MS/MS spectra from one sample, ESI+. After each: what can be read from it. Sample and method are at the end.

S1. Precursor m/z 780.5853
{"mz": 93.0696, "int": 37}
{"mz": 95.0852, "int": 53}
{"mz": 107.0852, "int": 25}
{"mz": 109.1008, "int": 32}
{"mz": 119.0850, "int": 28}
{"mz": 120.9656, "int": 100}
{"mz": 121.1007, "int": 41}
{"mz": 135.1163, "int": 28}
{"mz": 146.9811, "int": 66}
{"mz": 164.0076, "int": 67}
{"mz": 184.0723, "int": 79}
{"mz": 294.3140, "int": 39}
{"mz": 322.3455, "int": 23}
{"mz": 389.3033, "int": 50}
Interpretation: The ion is C45H83NO7P+. Likely class: Glycerophospholipids. Retention time: 62.4 min.
Assigned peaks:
- 389.3033: C25H41O3+
- 322.3455: C22H44N+
- 294.3140: C20H40N+
- 184.0723: C5H15NO4P+
- 135.1163: C10H15+
- 121.1007: C9H13+
- 119.0850: C9H11+
- 109.1008: C8H13+
- 107.0852: C8H11+
- 95.0852: C7H11+
- 93.0696: C7H9+

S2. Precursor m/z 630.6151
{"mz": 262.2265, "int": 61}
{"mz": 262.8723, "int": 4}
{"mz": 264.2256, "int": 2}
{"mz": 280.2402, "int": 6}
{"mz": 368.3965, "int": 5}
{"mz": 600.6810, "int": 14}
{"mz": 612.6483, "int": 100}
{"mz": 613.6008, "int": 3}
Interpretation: The ion is C42H80NO2+. This scan alone may not settle the call. Some main peaks are unassigned, so the spectrum may be mixed. Retention time: 62.9 min.

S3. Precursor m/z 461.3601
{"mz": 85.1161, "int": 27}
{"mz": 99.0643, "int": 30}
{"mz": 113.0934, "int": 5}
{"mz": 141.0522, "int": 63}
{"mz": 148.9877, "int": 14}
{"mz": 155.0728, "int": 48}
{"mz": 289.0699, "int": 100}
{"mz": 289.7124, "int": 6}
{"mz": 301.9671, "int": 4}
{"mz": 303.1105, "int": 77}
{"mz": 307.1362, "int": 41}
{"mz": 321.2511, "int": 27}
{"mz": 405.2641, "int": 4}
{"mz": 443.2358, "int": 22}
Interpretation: The ion is C29H49O4+. This scan alone may not settle the call. Some main peaks are unassigned, so the spectrum may be mixed. Retention time: 62.9 min.

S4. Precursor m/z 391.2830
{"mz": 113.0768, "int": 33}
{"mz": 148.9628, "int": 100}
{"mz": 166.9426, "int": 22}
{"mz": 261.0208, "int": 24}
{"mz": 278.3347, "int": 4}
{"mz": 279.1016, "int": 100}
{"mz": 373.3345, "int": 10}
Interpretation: Tentative composition C24H39O4+. This scan alone may not settle the call. Some main peaks are unassigned, so the spectrum may be mixed. Retention time: 63.0 min.

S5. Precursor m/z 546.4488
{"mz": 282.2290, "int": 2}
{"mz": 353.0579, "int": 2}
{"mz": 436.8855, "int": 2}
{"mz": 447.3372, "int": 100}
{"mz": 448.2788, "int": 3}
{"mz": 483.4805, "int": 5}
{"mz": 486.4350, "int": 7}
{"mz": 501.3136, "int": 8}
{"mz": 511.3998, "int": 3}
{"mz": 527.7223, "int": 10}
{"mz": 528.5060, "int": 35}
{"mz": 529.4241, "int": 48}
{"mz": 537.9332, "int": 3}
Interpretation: Tentative composition C34H60NO4+. Retention time: 63.1 min.

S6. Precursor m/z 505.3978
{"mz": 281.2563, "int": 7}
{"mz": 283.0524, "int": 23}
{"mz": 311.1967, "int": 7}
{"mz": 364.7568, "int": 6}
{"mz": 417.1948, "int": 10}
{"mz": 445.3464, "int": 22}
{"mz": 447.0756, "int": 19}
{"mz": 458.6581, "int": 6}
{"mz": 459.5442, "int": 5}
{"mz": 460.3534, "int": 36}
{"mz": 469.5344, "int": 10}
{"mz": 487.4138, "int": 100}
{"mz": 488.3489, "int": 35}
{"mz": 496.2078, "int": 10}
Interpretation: Likely siloxane background ion. This scan alone may not settle the call. Retention time: 63.3 min.

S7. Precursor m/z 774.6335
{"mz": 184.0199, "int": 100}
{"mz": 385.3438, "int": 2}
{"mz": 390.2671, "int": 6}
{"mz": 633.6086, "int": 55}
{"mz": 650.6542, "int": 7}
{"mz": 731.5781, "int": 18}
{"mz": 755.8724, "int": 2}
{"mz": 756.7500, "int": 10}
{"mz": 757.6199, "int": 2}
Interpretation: Tentative composition C44H89NO7P+. Some main peaks are unassigned, so the spectrum may be mixed. Retention time: 63.4 min.

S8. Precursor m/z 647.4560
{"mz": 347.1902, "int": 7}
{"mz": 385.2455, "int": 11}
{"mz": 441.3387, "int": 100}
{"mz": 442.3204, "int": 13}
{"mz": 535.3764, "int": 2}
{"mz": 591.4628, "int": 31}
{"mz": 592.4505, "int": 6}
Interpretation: The ion is C42H64O3P+. This scan alone may not settle the call. Retention time: 63.5 min.

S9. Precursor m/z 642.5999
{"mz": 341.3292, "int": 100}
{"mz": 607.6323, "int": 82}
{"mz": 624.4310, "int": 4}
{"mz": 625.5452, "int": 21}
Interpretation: The ion is C39H80NO5+. Some main peaks are unassigned, so the spectrum may be mixed. Retention time: 63.6 min.

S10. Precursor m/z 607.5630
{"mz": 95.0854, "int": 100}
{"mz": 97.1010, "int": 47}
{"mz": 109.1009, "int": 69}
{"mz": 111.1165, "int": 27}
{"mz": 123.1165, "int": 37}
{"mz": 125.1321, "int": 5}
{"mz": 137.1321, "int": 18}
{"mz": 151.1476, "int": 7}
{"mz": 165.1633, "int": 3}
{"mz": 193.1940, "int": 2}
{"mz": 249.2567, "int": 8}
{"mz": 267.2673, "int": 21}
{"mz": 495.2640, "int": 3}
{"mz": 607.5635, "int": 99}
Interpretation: The ion is C39H75O4+. Likely class: Glycerolipids. Retention time: 63.6 min.
Assigned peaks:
- 607.5635: C39H75O4+ precursor
- 267.2673: C18H35O+
- 249.2567: C18H33+
- 151.1476: C11H19+
- 137.1321: C10H17+
- 125.1321: C9H17+
- 123.1165: C9H15+
- 111.1165: C8H15+
- 109.1009: C8H13+
- 97.1010: C7H13+
- 95.0854: C7H11+

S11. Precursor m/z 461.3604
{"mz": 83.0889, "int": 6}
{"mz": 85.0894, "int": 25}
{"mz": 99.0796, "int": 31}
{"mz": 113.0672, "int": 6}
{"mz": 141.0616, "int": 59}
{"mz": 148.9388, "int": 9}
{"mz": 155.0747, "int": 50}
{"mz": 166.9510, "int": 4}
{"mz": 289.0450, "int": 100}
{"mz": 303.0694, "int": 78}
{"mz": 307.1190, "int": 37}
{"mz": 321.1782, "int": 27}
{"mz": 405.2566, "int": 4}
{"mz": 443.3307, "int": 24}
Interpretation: Tentative composition C29H49O4+. Some main peaks are unassigned, so the spectrum may be mixed. Retention time: 64.0 min.

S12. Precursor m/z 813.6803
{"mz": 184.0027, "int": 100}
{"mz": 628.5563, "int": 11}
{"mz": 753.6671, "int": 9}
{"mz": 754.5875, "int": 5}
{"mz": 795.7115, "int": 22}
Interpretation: Tentative composition C47H94N2O6P+. This scan alone may not settle the call. Retention time: 64.1 min.

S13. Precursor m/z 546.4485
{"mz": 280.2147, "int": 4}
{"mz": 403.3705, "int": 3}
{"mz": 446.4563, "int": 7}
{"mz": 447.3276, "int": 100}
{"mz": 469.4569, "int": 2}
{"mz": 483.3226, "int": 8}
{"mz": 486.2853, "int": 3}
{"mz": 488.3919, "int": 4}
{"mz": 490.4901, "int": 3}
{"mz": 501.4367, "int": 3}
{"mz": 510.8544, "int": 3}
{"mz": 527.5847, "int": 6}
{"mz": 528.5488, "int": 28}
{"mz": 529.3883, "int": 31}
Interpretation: Tentative composition C34H60NO4+. This scan alone may not settle the call. Some main peaks are unassigned, so the spectrum may be mixed. Retention time: 64.2 min.

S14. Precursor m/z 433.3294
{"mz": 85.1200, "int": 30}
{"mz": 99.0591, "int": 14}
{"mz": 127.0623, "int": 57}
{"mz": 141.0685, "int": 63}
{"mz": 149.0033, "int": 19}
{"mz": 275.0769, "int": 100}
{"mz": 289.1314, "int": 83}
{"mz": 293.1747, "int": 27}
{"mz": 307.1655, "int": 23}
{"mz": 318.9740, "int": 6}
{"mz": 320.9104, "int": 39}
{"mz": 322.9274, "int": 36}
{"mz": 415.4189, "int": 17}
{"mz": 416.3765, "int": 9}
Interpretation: Tentative composition C27H45O4+. Some main peaks are unassigned, so the spectrum may be mixed. Retention time: 64.3 min.

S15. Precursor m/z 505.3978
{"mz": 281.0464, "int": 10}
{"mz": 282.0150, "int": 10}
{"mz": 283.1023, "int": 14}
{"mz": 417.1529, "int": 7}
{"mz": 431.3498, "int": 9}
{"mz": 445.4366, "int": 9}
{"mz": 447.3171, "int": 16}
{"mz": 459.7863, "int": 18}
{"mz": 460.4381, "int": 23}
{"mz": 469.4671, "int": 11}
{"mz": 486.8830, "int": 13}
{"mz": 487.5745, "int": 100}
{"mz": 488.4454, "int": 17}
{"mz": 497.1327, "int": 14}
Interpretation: Tentative composition C30H53N2O4+. This scan alone may not settle the call. Some main peaks are unassigned, so the spectrum may be mixed. Retention time: 64.4 min.

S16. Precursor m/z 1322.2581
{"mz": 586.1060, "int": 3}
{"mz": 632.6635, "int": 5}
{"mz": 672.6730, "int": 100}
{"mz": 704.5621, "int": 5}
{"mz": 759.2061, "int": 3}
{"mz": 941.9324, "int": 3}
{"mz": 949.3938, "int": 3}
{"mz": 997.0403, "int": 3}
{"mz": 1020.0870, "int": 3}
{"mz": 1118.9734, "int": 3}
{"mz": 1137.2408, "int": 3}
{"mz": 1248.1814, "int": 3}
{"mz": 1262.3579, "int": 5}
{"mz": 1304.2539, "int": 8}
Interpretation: Tentative composition C84H166N2NaO6+. This ion alone may not settle the call. Some main peaks are unassigned, so the spectrum may be mixed. Retention time: 64.4 min.

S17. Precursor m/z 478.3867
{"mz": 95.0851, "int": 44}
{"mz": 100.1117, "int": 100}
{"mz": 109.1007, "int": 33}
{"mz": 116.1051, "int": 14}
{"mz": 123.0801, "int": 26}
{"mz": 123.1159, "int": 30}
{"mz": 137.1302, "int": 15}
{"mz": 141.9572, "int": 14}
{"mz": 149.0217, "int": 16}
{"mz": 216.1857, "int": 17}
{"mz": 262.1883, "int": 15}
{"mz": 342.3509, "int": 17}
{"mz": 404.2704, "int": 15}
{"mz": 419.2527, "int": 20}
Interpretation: Tentative composition C29H52NO4+. Retention time: 64.5 min.
Assigned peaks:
- 216.1857: C16H24+•
- 123.1159: C9H15+
- 123.0801: C8H11O+
- 109.1007: C8H13+
- 100.1117: C6H14N+
- 95.0851: C7H11+

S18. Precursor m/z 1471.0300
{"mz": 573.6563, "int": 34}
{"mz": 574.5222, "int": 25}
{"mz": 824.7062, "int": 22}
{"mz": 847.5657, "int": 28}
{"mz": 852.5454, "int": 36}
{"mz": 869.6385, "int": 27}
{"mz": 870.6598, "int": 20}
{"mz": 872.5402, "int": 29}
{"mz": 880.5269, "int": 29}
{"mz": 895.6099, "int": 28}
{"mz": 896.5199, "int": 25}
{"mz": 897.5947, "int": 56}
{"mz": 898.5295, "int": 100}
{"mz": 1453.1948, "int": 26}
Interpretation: Tentative composition C81H150NO17P2+. Some main peaks are unassigned, so the spectrum may be mixed. Retention time: 64.9 min.

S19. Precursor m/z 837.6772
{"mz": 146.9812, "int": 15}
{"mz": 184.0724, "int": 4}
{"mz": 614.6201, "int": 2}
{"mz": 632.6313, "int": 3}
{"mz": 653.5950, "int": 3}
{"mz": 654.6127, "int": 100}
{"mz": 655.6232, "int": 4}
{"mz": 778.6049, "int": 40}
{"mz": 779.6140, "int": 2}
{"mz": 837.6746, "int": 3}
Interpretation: Likely the lipid SM 42:1;O2 (C47H95N2O6P, [M+Na]+). Retention time: 65.0 min.
Assigned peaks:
- 837.6746: C47H95N2NaO6P+ precursor
- 778.6049: C44H86NNaO6P+ (loss of C3H9N)
- 654.6127: C42H81NNaO2+
- 146.9812: C2H5NaO4P+

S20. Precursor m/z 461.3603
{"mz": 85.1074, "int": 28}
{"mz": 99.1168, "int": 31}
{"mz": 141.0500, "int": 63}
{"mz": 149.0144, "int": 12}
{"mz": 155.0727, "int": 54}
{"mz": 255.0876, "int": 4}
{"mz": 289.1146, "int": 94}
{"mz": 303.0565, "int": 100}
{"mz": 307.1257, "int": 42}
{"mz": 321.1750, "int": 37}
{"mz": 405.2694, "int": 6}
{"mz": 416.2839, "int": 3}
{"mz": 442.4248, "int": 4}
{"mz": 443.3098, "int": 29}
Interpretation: The ion is C29H49O4+. This scan alone may not settle the call. Some main peaks are unassigned, so the spectrum may be mixed. Retention time: 65.0 min.

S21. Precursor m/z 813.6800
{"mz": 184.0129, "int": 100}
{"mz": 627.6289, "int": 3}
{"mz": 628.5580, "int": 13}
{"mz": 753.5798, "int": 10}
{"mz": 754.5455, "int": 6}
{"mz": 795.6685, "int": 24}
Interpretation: Tentative composition C47H94N2O6P+. This scan alone may not settle the call. Retention time: 65.1 min.
Assigned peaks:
- 795.6685: C47H92N2O5P+ (loss of H2O)

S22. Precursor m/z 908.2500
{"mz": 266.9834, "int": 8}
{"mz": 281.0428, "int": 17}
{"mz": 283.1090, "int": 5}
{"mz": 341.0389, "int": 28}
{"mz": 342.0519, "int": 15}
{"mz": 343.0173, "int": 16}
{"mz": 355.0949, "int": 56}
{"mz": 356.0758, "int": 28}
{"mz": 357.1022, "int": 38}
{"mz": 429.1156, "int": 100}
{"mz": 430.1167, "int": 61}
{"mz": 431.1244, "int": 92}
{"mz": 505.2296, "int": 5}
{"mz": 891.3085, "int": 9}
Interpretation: Likely siloxane background ion. This scan alone may not settle the call. Retention time: 65.2 min.

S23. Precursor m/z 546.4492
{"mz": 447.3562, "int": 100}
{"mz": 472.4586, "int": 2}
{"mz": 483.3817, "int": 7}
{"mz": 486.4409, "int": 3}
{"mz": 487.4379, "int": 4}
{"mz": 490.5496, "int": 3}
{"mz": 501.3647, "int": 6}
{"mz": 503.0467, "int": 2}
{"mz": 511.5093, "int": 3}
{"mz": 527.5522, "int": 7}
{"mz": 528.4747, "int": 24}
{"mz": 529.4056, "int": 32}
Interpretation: Tentative composition C34H60NO4+. This scan alone may not settle the call. Some main peaks are unassigned, so the spectrum may be mixed. Retention time: 65.2 min.

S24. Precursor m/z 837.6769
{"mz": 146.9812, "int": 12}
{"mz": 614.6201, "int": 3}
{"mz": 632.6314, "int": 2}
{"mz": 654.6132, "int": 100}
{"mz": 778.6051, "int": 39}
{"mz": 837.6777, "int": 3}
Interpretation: Likely the lipid SM 42:1;O2 (C47H95N2O6P, [M+Na]+). Retention time: 65.9 min.
Assigned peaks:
- 837.6777: C47H95N2NaO6P+ precursor
- 778.6051: C44H86NNaO6P+ (loss of C3H9N)
- 146.9812: C2H5NaO4P+

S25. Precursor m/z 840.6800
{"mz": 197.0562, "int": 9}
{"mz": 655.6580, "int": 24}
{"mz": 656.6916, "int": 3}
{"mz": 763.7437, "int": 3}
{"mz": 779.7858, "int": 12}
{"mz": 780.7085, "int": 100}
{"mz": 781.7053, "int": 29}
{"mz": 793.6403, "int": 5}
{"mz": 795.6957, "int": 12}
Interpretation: Tentative composition C49H95NO7P+. This scan alone may not settle the call. Retention time: 66.2 min.

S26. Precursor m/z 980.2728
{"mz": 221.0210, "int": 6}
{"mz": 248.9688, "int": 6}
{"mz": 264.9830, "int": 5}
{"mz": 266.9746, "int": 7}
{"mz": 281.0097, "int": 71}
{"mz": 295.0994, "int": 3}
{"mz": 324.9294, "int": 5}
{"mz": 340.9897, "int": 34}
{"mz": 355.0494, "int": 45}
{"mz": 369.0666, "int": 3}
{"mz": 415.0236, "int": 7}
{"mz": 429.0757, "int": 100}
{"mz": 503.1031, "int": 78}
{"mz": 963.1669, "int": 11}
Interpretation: Likely siloxane background ion. This scan alone may not settle the call. Retention time: 66.3 min.

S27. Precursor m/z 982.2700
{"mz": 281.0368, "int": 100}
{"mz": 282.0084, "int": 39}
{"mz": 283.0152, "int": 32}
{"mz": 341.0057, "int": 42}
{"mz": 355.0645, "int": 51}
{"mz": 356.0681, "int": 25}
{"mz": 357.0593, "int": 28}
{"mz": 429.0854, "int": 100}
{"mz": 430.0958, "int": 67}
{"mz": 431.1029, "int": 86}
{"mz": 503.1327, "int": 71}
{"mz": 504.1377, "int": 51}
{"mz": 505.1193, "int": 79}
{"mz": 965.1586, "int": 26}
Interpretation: Likely siloxane background ion. This scan alone may not settle the call. Retention time: 66.3 min.

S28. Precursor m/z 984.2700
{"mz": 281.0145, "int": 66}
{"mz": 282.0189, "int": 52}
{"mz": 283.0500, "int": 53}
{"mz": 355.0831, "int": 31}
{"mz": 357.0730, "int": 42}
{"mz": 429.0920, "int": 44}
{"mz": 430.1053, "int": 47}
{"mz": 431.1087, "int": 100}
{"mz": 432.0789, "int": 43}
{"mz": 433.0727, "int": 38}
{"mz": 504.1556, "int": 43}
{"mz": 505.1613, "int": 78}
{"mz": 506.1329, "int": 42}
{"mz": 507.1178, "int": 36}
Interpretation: Likely siloxane background ion. This scan alone may not settle the call. Retention time: 66.4 min.

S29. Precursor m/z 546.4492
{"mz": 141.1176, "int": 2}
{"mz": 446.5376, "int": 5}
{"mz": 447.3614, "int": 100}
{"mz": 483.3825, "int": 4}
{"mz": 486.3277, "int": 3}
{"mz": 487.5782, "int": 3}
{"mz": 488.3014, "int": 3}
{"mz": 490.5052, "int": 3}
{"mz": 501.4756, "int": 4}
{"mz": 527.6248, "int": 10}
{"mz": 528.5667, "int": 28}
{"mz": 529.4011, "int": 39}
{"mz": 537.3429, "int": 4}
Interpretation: Tentative composition C34H60NO4+. Retention time: 66.4 min.
Assigned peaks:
- 447.3614: C32H47O+ (loss of C2H13NO3)

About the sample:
Organism: Mus musculus
Acquired on: LTQ Orbitrap Velos
Material: lung
Time: 4 days
Method: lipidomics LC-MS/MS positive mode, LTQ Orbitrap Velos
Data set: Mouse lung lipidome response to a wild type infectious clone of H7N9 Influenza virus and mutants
